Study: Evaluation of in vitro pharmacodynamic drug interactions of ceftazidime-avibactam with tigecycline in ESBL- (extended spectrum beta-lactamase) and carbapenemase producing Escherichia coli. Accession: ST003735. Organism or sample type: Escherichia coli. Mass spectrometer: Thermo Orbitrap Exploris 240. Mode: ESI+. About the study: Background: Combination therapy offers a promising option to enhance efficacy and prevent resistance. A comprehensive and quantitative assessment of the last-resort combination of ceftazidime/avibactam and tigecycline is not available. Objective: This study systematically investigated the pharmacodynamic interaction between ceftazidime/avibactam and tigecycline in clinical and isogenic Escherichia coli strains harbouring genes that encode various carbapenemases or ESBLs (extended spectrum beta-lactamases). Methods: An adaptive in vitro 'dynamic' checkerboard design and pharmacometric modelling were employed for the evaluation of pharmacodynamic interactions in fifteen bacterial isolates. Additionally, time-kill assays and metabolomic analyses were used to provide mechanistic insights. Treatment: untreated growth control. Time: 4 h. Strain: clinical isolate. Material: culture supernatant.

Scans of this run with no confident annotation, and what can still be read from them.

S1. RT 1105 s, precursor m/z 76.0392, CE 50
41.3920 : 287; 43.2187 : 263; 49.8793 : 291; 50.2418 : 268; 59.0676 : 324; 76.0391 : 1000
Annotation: Best ion formula, uncertain: C2H6NO2+. A better scan would help confirm this.

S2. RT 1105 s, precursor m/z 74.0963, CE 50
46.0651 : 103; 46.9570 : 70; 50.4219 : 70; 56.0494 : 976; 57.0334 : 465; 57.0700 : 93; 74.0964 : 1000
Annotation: C4H12N+; most likely C4H11N as [M+H]+. No structure assigned. The spectrum may be mixed.

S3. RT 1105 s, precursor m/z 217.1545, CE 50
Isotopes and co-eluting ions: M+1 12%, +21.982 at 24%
50.3939 : 133; 63.9137 : 124; 70.0651 : 371 "C4H8N+"; 72.0807 : 1000 "C4H10N+"; 157.7729 : 130
Annotation: Composition C10H21N2O3+; not identified further.
Possible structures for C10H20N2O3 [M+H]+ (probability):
  10% 6-(4-aminobutylamino)-6-oxohexanoic acid, NCCCCNC(=O)CCCCC(=O)O (in silico)
  7% Valylvaline, CC(C)C(N)C(=O)NC(C(=O)O)C(C)C
  83% other

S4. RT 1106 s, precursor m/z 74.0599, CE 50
40.3993 : 53; 41.3890 : 57; 46.0651 : 175 "C2H8N+ (CO lost)"; 53.2490 : 50; 56.0494 : 863 "C3H6N+ (H2O lost)"; 57.0334 : 428 "C3H5O+ (NH3 lost)"; 57.0696 : 64; 70.9060 : 56; 74.0600 : 1000 "precursor"
Annotation: C3H8NO+; most likely C3H7NO as [M+H]+. No structure assigned.
Possible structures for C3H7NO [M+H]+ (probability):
  39% Aminoacetone, CC(=O)CN
  9% Propanamide, CCC(N)=O
  3% 2-aminoprop-2-en-1-ol, C=C(N)CO
  49% other

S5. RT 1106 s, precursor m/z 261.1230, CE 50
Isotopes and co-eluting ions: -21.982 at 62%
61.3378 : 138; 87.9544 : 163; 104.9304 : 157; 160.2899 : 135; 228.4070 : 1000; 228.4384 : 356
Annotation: Composition C14H17N2O3+; not identified further. A better scan would help confirm this. Some main peaks are unassigned, so the spectrum may be mixed.

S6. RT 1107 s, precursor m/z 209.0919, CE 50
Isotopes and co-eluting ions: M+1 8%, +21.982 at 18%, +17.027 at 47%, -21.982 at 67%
65.3759 : 205; 69.6519 : 201; 69.7155 : 202; 70.0651 : 1000 "C4H8N+"; 84.0443 : 373 "C4H6NO+"; 94.6711 : 236; 142.4174 : 205; 181.0971 : 499 "C9H13N2O2+ (CO lost)"
Annotation: Composition C10H13N2O3+; not identified further. Likely class: Carboxylic acids and derivatives.
Possible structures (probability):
  21% 1,7-diazatricyclo[7.3.0.03,7]dodecane-2,6,8-trione, O=C1C2CCC(=O)N2C(=O)C2CCCN12 as [M+H]+
  10% Cyclo(Pro-Glu), O=C(O)CCC1NC(=O)C2CCCN2C1=O as [M+H-H2O]+
  6% PyroGlu-Pro, O=C1CCC(C(=O)N2CCCC2C(=O)O)N1 as [M+H-H2O]+
  63% other

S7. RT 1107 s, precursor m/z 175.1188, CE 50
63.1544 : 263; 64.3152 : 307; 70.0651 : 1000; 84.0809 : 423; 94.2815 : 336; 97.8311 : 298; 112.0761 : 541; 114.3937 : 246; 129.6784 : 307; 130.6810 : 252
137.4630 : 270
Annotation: C6H15N4O2+; most likely C6H14N4O2 as [M+H]+. No structure assigned. Some main peaks are unassigned, so the spectrum may be mixed. The spectrum may be mixed.

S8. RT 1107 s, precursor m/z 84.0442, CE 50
50.6491 : 99; 56.0494 : 1000 "C3H6N+ (CO lost)"; 84.0443 : 724 "precursor"
Annotation: C4H6NO+; most likely C4H5NO as [M+H]+. No structure assigned. A better scan would help confirm this. The spectrum may be mixed.

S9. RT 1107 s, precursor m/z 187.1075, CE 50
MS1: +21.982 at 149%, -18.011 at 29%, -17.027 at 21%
70.0648 : 1000 "C4H8N+"; 119.9122 : 203
Annotation: C8H15N2O3+; most likely C8H14N2O3 as [M+H]+. No structure assigned. A better scan would help confirm this.
Possible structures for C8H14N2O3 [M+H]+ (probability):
  10% Alanyl-proline, CC(N)C(=O)N1CCCC1C(=O)O
  6% Methyl prolylglycinate, COC(=O)CNC(=O)C1CCCN1
  84% other

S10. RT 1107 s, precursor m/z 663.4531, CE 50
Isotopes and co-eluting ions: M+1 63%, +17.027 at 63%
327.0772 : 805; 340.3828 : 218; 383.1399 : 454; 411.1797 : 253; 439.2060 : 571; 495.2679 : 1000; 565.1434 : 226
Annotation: Composition C42H64O4P+; not identified further. A better scan would help confirm this.

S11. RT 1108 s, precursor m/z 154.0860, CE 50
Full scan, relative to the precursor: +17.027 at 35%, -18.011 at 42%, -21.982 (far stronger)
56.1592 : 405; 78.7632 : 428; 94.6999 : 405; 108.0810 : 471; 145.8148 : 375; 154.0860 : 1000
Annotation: Composition C8H12NO2+; not identified further. A better scan would help confirm this. Some main peaks are unassigned, so the spectrum may be mixed.

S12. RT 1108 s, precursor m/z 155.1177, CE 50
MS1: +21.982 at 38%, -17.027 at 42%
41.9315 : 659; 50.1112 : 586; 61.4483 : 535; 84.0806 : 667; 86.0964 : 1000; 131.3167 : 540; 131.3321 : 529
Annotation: C8H15N2O+; most likely C8H14N2O as [M+H]+. No structure assigned. Some main peaks are unassigned, so the spectrum may be mixed.

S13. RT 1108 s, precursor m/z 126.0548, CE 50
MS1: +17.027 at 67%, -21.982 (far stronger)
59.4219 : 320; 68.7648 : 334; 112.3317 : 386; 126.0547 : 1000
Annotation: Composition C6H8NO2+; not identified further. A better scan would help confirm this.

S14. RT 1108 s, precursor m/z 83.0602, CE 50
42.0337 : 477 "C2H4N+ (C2H3N lost)"; 56.5773 : 110; 71.5002 : 103; 83.0603 : 1000 "precursor"
Annotation: Composition C4H7N2+; not identified further. A better scan would help confirm this.

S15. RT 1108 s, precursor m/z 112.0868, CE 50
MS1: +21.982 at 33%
40.9928 : 328; 70.0652 : 394 "C4H8N+ (CH2N2 lost)"; 81.8722 : 300; 95.0604 : 1000 "C5H7N2+ (NH3 lost)"; 112.0868 : 672 "precursor"
Annotation: C5H10N3+; most likely C5H9N3 as [M+H]+. No structure assigned.
Possible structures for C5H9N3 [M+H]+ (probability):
  34% Betazole, NCCc1ccn[nH]1
  66% other

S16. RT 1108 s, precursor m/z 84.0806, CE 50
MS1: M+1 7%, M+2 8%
56.0493 : 234 "C3H6N+ (C2H4 lost)"; 78.3303 : 27; 80.4686 : 30; 84.0806 : 1000 "precursor"
Annotation: Composition C5H10N+; not identified further. A better scan would help confirm this.
Possible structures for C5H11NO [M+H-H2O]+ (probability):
  16% Prolinol, OCC1CCCN1
  84% other
